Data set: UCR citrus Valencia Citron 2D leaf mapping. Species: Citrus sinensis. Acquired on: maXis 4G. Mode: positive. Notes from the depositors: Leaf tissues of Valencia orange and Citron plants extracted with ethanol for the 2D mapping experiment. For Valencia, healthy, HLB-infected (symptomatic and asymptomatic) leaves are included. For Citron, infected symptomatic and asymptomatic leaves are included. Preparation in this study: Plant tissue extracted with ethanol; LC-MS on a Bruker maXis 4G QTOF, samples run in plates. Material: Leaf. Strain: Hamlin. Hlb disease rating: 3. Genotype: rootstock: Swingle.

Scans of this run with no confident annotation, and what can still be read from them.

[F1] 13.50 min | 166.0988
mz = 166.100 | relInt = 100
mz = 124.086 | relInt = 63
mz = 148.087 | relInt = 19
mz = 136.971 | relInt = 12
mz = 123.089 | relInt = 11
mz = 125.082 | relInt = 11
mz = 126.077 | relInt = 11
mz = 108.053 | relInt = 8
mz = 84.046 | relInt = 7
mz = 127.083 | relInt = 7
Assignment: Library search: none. Tentative formulas, best first: C8H12N3O+, score 0.39. Losses from the precursor: H2O to 148.087. Fragments with one fitting formula: 84.046 C4H6NO+.

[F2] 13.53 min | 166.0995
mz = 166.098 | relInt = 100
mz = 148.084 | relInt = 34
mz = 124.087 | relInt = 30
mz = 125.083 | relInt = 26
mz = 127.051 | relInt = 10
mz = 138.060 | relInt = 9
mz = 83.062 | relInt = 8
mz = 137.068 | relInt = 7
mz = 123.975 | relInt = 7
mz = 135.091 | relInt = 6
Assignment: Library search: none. Formula: undetermined. Fragments with one fitting formula: 83.062 C4H7N2+.

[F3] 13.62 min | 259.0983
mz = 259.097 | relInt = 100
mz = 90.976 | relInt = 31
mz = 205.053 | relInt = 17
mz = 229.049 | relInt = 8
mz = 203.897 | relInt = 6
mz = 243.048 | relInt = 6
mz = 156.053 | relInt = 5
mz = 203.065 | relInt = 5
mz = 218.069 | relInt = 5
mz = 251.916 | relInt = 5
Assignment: The ion is C15H15O4+. This scan alone may not settle the call.

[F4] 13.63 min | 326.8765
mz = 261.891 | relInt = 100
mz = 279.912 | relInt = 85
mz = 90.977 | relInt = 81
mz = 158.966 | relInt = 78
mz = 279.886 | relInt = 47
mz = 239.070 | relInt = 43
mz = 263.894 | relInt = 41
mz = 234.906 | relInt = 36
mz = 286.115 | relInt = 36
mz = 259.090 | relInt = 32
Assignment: Likely inorganic or metal-containing ion. This scan alone may not settle the call. Estimated probability 0.75.

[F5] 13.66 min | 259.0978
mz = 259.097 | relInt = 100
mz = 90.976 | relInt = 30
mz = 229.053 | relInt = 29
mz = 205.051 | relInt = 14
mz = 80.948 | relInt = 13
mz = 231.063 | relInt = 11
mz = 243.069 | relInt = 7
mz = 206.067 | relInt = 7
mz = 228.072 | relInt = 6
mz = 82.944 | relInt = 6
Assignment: The ion is C15H15O4+. This scan alone may not settle the call.

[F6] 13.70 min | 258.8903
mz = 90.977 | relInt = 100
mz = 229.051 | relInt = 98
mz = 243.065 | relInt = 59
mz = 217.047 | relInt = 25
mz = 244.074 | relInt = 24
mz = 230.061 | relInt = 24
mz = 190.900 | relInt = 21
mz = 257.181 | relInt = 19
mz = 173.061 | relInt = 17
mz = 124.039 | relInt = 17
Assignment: Likely inorganic or metal-containing ion. This scan alone may not settle the call. Estimated probability 0.74.

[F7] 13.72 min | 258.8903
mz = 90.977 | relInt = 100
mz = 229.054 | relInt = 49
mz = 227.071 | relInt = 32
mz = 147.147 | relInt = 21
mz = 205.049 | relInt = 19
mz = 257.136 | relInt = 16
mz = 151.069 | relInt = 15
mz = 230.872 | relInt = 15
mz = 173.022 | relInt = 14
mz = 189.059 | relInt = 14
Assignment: Likely inorganic or metal-containing ion. This scan alone may not settle the call. Estimated probability 0.72.

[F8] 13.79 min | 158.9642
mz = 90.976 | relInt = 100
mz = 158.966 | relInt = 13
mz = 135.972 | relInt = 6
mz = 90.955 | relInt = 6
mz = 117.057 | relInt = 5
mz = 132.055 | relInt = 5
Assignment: Likely inorganic or metal-containing ion. Estimated probability 0.80.

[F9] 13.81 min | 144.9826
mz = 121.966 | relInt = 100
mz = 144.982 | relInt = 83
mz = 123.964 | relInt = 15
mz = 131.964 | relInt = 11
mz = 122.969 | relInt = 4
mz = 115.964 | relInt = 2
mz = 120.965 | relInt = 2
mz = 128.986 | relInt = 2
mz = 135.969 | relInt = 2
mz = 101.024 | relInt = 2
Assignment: Likely inorganic or metal-containing ion. Estimated probability 0.80.

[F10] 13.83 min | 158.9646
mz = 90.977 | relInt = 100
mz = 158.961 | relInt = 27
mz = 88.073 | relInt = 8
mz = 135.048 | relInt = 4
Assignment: Reads as salt cluster ion (C2H2O4Na3+). This scan alone may not settle the call. Estimated probability 0.95.

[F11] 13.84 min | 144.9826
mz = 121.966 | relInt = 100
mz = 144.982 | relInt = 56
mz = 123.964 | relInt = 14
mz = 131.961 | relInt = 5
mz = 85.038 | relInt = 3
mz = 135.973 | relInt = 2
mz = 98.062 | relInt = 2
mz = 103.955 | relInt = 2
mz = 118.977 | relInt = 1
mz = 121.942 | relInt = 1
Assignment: Likely inorganic or metal-containing ion. Estimated probability 0.80.

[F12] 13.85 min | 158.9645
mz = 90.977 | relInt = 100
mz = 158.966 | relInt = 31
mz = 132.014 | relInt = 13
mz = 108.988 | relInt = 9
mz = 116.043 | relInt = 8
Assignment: Reads as salt cluster ion (C2H2O4Na3+). This scan alone may not settle the call. Estimated probability 0.95.

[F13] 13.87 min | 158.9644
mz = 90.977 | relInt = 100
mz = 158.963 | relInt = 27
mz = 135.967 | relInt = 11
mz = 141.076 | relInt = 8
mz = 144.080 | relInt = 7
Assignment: Reads as salt cluster ion (C2H2O4Na3+). This scan alone may not settle the call. Estimated probability 0.95.

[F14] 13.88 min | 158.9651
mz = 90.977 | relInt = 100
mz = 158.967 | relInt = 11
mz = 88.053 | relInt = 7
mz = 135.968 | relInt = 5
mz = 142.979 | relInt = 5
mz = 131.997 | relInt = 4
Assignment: Reads as salt cluster ion (C2H2O4Na3+). This scan alone may not settle the call. Estimated probability 0.94.

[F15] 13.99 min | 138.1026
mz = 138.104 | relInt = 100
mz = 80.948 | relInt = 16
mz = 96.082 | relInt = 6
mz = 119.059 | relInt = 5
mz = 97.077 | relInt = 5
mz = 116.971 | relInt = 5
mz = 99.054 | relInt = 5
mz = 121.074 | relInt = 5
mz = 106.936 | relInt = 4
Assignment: Ion formula probably C7H12N3+.

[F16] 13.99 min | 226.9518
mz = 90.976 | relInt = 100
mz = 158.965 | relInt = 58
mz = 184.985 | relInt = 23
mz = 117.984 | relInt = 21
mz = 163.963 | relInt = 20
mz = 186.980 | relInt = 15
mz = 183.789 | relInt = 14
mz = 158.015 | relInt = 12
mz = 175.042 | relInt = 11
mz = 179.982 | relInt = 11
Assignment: Reads as salt cluster ion (C3H3O6Na4+). This scan alone may not settle the call. Estimated probability 0.95.

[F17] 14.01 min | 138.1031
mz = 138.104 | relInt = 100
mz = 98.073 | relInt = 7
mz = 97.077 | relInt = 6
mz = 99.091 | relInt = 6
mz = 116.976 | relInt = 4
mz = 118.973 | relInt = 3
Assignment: Ion formula probably C7H12N3+. Estimated probability 0.78.

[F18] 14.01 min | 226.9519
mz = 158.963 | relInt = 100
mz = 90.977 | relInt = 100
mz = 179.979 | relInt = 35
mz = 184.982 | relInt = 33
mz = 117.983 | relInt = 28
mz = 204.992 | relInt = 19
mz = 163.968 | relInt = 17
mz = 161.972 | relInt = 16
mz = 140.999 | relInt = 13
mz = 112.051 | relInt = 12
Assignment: Likely inorganic or metal-containing ion. This scan alone may not settle the call. Estimated probability 0.78.

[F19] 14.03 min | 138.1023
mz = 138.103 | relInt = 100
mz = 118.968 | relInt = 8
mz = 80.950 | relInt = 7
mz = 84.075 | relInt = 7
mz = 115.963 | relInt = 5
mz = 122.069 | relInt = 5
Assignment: Ion formula probably C7H12N3+.

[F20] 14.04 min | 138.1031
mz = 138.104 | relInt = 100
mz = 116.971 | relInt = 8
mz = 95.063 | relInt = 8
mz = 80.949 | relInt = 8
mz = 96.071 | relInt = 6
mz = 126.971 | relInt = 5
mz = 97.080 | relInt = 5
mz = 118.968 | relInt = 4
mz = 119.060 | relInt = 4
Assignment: Ion formula probably C7H12N3+. This scan alone may not settle the call.

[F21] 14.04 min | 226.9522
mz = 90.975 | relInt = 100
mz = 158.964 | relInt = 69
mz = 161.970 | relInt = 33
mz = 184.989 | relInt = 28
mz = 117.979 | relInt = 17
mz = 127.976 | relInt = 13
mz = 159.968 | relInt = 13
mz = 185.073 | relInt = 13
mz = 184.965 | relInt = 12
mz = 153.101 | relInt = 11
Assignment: Likely inorganic or metal-containing ion. Estimated probability 0.80.

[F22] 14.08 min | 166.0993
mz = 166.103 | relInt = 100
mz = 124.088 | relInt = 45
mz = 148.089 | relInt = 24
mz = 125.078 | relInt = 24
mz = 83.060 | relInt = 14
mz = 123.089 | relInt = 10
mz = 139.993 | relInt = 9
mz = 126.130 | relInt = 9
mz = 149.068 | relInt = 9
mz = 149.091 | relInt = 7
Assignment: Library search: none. Formula: undetermined. Losses from the precursor: H2O to 148.089.

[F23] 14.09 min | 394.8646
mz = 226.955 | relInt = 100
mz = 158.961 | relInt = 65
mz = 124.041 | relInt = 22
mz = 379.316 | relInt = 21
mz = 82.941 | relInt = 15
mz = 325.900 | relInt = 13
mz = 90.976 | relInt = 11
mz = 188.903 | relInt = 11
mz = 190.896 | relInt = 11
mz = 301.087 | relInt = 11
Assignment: Likely inorganic or metal-containing ion. This scan alone may not settle the call. Estimated probability 0.78.

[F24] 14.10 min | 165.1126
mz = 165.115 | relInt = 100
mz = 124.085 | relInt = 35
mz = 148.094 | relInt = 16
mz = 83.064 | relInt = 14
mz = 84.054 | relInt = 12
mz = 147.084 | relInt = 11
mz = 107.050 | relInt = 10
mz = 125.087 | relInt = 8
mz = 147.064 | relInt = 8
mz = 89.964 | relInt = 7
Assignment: The ion is C8H13N4+. This scan alone may not settle the call.

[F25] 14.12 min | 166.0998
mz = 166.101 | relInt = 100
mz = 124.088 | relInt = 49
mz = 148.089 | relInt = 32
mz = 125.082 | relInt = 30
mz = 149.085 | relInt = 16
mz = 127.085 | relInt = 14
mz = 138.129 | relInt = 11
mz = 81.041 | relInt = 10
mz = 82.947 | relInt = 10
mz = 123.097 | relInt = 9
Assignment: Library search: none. Formula: undetermined. Losses from the precursor: H2O to 148.089.

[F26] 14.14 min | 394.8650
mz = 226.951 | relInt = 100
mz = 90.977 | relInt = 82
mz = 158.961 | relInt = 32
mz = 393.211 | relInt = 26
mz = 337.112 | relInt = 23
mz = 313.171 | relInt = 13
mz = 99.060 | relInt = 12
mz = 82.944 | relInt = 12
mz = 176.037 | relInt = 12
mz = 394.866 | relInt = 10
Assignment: Likely inorganic or metal-containing ion. Estimated probability 0.80.

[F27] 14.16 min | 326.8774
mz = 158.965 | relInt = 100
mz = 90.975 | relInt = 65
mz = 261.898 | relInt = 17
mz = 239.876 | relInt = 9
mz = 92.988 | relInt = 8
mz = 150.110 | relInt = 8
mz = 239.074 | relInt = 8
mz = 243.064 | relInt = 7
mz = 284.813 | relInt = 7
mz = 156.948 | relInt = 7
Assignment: Likely inorganic or metal-containing ion. This scan alone may not settle the call. Estimated probability 0.75.

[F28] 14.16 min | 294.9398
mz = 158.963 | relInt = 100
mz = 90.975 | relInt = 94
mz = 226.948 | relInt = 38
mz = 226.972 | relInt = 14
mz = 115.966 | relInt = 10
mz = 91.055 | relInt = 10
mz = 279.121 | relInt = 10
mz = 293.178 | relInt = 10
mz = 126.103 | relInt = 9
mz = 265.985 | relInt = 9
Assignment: Likely inorganic or metal-containing ion. Estimated probability 0.80.

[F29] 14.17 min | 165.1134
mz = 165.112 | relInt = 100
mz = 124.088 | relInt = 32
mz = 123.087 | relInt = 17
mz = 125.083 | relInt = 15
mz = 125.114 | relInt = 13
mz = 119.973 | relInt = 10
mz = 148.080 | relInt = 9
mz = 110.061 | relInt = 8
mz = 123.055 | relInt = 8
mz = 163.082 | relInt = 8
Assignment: Ion formula probably C8H13N4+. This scan alone may not settle the call.

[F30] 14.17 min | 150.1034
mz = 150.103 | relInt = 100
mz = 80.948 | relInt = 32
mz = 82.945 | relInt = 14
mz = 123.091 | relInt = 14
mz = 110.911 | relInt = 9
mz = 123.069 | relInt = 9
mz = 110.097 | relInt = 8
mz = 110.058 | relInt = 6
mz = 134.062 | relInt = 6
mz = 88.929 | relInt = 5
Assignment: Ion formula probably C8H12N3+. This scan alone may not settle the call.

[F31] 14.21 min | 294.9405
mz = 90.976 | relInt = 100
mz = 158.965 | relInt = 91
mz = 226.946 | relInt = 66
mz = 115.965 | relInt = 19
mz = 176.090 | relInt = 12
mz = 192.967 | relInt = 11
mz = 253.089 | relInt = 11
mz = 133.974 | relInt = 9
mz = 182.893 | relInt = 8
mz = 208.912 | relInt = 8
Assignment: Likely inorganic or metal-containing ion. Estimated probability 0.80.

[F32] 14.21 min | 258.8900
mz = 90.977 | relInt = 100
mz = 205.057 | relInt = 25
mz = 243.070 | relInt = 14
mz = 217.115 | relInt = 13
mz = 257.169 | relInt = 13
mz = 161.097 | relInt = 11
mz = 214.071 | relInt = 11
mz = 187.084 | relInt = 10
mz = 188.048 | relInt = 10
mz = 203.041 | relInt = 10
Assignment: Reads as salt cluster ion (CH5O4Cl2Na3K+). This scan alone may not settle the call. Estimated probability 0.94.

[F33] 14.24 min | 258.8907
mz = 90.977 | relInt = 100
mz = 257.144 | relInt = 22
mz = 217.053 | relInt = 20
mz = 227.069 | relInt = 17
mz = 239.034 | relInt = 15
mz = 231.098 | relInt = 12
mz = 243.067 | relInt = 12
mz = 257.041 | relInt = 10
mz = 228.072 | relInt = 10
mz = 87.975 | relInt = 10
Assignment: Reads as salt cluster ion (CH5O4Cl2Na3K+). This scan alone may not settle the call. Estimated probability 0.94.

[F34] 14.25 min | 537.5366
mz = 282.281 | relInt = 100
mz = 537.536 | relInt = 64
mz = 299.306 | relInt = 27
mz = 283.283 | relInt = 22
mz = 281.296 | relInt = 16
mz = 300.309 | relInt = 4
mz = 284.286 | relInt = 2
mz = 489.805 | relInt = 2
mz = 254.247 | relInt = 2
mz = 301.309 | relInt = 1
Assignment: Tentatively N-[2-(hexadecanoylamino)ethyl]hexadecanamide, CCCCCCCCCCCCCCCC(=O)NCCNC(=O)CCCCCCCCCCCCCCC or a related isomer (C34H68N2O2, [M+H]+). Class: Fatty Acyls. Estimated probability 0.68.
Ranked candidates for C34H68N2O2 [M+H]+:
- N-[2-(hexadecanoylamino)ethyl]hexadecanamide, CCCCCCCCCCCCCCCC(=O)NCCNC(=O)CCCCCCCCCCCCCCC 0.68
- something else 0.32
